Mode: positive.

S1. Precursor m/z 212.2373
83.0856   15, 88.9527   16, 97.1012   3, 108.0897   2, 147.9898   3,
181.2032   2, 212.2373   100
Low-mass fragments fit 97.1012 C7H13+, 83.0856 C6H11+. No confident formula. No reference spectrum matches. Retention 547 s.

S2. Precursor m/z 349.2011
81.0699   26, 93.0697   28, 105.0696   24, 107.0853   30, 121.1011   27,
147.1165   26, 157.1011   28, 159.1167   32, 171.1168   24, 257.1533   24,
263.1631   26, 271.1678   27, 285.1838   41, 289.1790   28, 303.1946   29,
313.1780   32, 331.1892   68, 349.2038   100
Low-mass fragments fit 171.1168 C13H15+, 159.1167 C12H15+, 147.1165 C11H15+, 121.1011 C9H13+, 107.0853 C8H11+, 105.0696 C8H9+, 93.0697 C7H9+, 81.0699 C6H9+. No confident formula. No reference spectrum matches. Retention 558 s.

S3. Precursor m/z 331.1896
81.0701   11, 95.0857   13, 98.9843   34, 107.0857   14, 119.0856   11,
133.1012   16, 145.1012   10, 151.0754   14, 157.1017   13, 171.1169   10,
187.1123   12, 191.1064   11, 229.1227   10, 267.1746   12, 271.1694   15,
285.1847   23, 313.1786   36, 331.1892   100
Low-mass fragments fit 171.1169 C13H15+, 133.1012 C10H13+, 119.0856 C9H11+, 107.0857 C8H11+, 95.0857 C7H11+, 81.0701 C6H9+. No confident formula. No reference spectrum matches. Retention 562 s.

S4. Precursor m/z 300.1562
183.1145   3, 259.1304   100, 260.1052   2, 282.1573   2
No confident formula. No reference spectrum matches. Retention 569 s.

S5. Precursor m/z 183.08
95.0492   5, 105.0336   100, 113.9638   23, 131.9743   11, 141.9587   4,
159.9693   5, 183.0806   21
Low-mass fragments fit 95.0492 C6H7O+. No confident formula. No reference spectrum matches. Retention 575 s.

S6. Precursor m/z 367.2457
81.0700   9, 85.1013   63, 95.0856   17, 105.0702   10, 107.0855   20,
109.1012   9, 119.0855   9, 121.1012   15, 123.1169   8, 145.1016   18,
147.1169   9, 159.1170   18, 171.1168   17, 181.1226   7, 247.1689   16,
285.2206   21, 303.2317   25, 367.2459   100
Low-mass fragments fit 171.1168 C13H15+, 159.1170 C12H15+, 147.1169 C11H15+, 123.1169 C9H15+, 121.1012 C9H13+, 119.0855 C9H11+, 109.1012 C8H13+, 107.0855 C8H11+, 105.0702 C8H9+, 95.0856 C7H11+, 85.1013 C6H13+, 81.0700 C6H9+. No confident formula. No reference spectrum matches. Retention 577 s.

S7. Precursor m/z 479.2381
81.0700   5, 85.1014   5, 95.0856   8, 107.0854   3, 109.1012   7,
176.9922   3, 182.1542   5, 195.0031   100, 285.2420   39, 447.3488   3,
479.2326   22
Low-mass fragments fit 109.1012 C8H13+, 95.0856 C7H11+, 81.0700 C6H9+. No confident formula. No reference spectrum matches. Retention 585 s.

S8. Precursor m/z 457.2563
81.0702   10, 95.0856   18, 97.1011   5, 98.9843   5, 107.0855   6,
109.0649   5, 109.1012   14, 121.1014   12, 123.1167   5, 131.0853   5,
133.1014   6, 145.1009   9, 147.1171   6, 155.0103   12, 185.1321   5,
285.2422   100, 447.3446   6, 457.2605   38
Low-mass fragments fit 147.1171 C11H15+, 133.1014 C10H13+, 131.0853 C10H11+, 123.1167 C9H15+, 121.1014 C9H13+, 109.1012 C8H13+, 107.0855 C8H11+, 97.1011 C7H13+, 95.0856 C7H11+, 81.0702 C6H9+. No confident formula. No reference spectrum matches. Retention 594 s.

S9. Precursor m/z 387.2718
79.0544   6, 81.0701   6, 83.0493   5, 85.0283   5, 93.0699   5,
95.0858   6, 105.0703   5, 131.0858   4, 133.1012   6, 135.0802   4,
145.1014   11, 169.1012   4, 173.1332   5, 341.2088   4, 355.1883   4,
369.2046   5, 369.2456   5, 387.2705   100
Low-mass fragments fit 169.1012 C13H13+, 135.0802 C9H11O+, 133.1012 C10H13+, 131.0858 C10H11+, 105.0703 C8H9+, 95.0858 C7H11+, 93.0699 C7H9+, 85.0283 C4H5O2+, 83.0493 C5H7O+, 81.0701 C6H9+, 79.0544 C6H7+. No confident formula. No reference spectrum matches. Retention 602 s.

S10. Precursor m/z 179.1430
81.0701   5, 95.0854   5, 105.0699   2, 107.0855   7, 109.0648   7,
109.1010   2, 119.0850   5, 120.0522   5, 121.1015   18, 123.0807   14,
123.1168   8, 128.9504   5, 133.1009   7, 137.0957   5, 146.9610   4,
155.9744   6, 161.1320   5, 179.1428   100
Low-mass fragments fit 137.0957 C9H13O+, 133.1009 C10H13+, 123.1168 C9H15+, 123.0807 C8H11O+, 121.1015 C9H13+, 109.1010 C8H13+, 109.0648 C7H9O+, 107.0855 C8H11+, 105.0699 C8H9+, 95.0854 C7H11+, 81.0701 C6H9+. No confident formula. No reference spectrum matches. Retention 603 s.

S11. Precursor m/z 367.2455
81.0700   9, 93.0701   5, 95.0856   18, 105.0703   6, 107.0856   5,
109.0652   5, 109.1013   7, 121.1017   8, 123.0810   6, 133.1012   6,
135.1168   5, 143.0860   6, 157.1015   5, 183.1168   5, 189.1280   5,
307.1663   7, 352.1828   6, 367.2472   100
Low-mass fragments fit 143.0860 C11H11+, 135.1168 C10H15+, 133.1012 C10H13+, 123.0810 C8H11O+, 121.1017 C9H13+, 109.1013 C8H13+, 109.0652 C7H9O+, 107.0856 C8H11+, 105.0703 C8H9+, 95.0856 C7H11+, 93.0701 C7H9+, 81.0700 C6H9+. No confident formula. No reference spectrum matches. Retention 605 s.

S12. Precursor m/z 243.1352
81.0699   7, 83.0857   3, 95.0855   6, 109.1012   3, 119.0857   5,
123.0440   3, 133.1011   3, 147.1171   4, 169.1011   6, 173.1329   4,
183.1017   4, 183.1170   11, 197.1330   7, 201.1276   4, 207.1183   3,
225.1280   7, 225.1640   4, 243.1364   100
Low-mass fragments fit 173.1329 C13H17+, 169.1011 C13H13+, 147.1171 C11H15+, 133.1011 C10H13+, 123.0440 C7H7O2+, 119.0857 C9H11+, 109.1012 C8H13+, 95.0855 C7H11+, 83.0857 C6H11+, 81.0699 C6H9+. No confident formula. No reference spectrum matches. Retention 612 s.

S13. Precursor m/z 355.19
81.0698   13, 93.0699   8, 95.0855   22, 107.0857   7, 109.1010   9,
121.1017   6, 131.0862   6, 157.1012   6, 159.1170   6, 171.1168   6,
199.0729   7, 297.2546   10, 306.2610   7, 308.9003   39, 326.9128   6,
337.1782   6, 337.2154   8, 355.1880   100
Low-mass fragments fit 171.1168 C13H15+, 159.1170 C12H15+, 121.1017 C9H13+, 109.1010 C8H13+, 107.0857 C8H11+, 95.0855 C7H11+, 93.0699 C7H9+, 81.0698 C6H9+. No confident formula. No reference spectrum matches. Retention 623 s.

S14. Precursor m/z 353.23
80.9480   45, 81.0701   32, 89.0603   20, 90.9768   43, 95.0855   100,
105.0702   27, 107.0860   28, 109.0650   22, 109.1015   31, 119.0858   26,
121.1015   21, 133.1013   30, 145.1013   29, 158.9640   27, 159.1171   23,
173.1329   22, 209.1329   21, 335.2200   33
Low-mass fragments fit 173.1329 C13H17+, 159.1171 C12H15+, 133.1013 C10H13+, 121.1015 C9H13+, 119.0858 C9H11+, 109.1015 C8H13+, 109.0650 C7H9O+, 107.0860 C8H11+, 105.0702 C8H9+, 95.0855 C7H11+, 89.0603 C4H9O2+, 81.0701 C6H9+. No confident formula. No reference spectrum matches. Retention 625 s.

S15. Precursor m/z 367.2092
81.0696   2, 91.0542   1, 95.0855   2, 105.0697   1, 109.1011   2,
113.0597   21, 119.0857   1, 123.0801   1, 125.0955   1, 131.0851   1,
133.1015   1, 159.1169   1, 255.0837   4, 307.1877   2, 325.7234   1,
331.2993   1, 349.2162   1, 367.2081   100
Low-mass fragments fit 159.1169 C12H15+, 133.1015 C10H13+, 131.0851 C10H11+, 123.0801 C8H11O+, 119.0857 C9H11+, 113.0597 C6H9O2+, 109.1011 C8H13+, 105.0697 C8H9+, 95.0855 C7H11+, 91.0542 C7H7+, 81.0696 C6H9+. No confident formula. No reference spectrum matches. Retention 631 s.

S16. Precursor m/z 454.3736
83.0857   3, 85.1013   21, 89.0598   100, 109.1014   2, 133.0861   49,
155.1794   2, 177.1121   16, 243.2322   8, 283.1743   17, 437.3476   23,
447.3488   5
Low-mass fragments fit 133.0861 C6H13O3+, 89.0598 C4H9O2+, 85.1013 C6H13+. No confident formula. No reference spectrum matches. Retention 637 s.

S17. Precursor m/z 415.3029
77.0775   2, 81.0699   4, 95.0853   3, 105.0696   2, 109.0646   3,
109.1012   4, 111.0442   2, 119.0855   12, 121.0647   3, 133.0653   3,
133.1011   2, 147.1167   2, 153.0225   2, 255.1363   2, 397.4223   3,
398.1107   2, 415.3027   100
Low-mass fragments fit 147.1167 C11H15+, 133.1011 C10H13+, 121.0647 C8H9O+, 119.0855 C9H11+, 111.0442 C6H7O2+, 109.1012 C8H13+, 109.0646 C7H9O+, 105.0696 C8H9+, 95.0853 C7H11+, 81.0699 C6H9+. No confident formula. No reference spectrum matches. Retention 640 s.

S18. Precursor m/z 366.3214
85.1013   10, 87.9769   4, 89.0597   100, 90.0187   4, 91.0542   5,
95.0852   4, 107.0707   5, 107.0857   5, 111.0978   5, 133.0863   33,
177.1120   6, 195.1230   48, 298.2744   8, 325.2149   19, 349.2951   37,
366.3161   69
Low-mass fragments fit 133.0863 C6H13O3+, 107.0857 C8H11+, 107.0707 C4H11O3+, 91.0542 C7H7+, 89.0597 C4H9O2+, 85.1013 C6H13+. No confident formula. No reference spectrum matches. Retention 640 s.

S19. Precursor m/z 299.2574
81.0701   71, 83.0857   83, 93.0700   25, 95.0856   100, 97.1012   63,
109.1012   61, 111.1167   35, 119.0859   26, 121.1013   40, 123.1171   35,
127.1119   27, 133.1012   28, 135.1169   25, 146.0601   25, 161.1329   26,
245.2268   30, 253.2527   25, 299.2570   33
Low-mass fragments fit 127.1119 C8H15O+, 123.1171 C9H15+, 111.1167 C8H15+, 109.1012 C8H13+, 97.1012 C7H13+, 95.0856 C7H11+, 93.0700 C7H9+, 83.0857 C6H11+, 81.0701 C6H9+. No confident formula. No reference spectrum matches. Retention 645 s.

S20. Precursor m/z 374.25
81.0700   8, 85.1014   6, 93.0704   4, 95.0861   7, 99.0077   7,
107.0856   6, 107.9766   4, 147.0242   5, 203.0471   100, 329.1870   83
Low-mass fragments fit 107.0856 C8H11+, 99.0077 C4H3O3+, 95.0861 C7H11+, 85.1014 C6H13+, 81.0700 C6H9+. No confident formula. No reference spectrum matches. Retention 646 s.

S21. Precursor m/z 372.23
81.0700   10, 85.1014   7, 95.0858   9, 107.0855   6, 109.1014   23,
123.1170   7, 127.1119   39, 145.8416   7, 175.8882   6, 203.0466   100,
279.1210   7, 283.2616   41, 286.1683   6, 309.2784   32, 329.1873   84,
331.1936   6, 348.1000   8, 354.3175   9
Low-mass fragments fit 127.1119 C8H15O+, 123.1170 C9H15+, 109.1014 C8H13+, 107.0855 C8H11+, 95.0858 C7H11+, 85.1014 C6H13+, 81.0700 C6H9+. No confident formula. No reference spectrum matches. Retention 647 s.

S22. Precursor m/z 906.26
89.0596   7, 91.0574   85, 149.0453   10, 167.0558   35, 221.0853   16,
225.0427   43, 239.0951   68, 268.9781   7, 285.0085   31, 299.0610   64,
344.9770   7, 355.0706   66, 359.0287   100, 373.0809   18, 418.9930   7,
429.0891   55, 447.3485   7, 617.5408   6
Reads as siloxane background ion. Estimated probability 0.95. Retention 686 s.

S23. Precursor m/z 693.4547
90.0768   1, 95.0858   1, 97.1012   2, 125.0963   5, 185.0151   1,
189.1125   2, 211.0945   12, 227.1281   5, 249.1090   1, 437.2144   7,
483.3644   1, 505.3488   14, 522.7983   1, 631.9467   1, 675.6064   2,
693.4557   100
Low-mass fragments fit 125.0963 C8H13O+, 97.1012 C7H13+, 95.0858 C7H11+. No confident formula. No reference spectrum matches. Retention 701 s.

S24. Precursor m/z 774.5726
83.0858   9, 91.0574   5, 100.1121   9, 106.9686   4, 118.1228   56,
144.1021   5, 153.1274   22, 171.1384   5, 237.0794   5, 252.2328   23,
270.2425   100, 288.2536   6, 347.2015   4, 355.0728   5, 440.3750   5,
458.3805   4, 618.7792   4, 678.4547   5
Low-mass fragments fit 153.1274 C10H17O+, 144.1021 C7H14NO2+, 118.1228 C6H16NO+, 100.1121 C6H14N+, 83.0858 C6H11+. No confident formula. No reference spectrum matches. Retention 701 s.

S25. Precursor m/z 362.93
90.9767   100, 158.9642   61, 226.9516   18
Reads as salt cluster ion (C2H9O10SNa6+). Estimated probability 0.97. Retention 764 s.

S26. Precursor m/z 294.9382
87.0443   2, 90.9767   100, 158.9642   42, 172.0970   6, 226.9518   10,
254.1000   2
Reads as inorganic or metal-containing ion. Estimated probability 0.80. Retention 769 s.

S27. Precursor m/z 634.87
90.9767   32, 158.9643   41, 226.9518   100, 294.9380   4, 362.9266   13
Reads as inorganic or metal-containing ion. Estimated probability 0.80. Retention 785 s.

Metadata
Source given for the study: environmental samples
MS platform: Q Exactive
Sample: extract: PPL solid-phase extraction, methanol elution; material: seawater dissolved organic matter; method: C18 reverse phase, positive ESI, Q Exactive
Title: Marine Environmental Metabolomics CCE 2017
